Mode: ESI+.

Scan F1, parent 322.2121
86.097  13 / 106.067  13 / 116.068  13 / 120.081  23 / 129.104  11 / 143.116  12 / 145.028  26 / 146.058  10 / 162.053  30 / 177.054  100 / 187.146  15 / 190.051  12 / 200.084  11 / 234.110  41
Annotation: Likely formula C17H27N3O3 ([M+H]+, ion C17H28N3O3+). tR 3.8 min.

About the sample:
Organism: Mus musculus
Acquired on: maXis
Preparation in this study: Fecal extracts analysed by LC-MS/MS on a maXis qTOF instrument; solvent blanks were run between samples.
Sample: material: feces; method: maXis qTOF, LC-MS/MS; treatment: antibiotics (ampicillin, vancomycin, neomycin, metronidazole) and bile acid gavage; time: 24 hours
Title: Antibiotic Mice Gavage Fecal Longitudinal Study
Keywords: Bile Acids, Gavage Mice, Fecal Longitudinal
